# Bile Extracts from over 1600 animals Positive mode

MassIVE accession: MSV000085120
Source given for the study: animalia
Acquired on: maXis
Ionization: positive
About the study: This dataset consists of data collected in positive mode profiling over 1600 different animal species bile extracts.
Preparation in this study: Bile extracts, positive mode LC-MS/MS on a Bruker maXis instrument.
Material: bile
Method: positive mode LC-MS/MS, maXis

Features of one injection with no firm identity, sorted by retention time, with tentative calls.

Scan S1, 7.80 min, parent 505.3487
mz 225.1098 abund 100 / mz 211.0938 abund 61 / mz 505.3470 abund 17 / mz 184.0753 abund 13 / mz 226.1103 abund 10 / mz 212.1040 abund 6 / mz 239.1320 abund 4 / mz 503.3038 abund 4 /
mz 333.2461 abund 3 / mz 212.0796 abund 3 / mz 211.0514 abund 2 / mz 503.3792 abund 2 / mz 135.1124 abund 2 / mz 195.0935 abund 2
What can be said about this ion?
Candidate ion formulas, none certain: C25H49N2O8+, score 0.14. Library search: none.

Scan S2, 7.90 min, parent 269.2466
mz 135.1178 abund 100 "C10H15+ (C7H18O2 lost)" / mz 107.0876 abund 82 "C8H11+ (C9H22O2 lost)" / mz 121.1024 abund 69 "C9H13+ (C8H20O2 lost)" / mz 109.1050 abund 54 / mz 219.2117 abund 48 "C16H27+ (CH6O2 lost)" / mz 149.1326 abund 44 / mz 237.2228 abund 29 "C16H29O+ (CH4O lost)" / mz 139.1121 abund 23 "C9H15O+ (C8H18O lost)" /
mz 97.1065 abund 23 / mz 95.0851 abund 20 "C7H11+ (C10H22O2 lost)" / mz 111.0806 abund 18 "C7H11O+ (C10H22O lost)" / mz 153.1285 abund 17 "C10H17O+ (C7H16O lost)" / mz 163.1538 abund 15 / mz 163.1371 abund 13
Which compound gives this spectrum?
Likely the lipid FA 16:1 methyl ester (C17H32O2, [M+H]+). Estimated probability 0.71.

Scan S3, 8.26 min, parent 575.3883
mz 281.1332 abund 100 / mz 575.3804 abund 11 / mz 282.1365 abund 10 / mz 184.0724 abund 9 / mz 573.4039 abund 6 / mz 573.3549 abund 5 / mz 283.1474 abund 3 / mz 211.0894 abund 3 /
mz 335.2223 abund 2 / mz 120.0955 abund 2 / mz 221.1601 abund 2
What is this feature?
No confident formula. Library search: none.
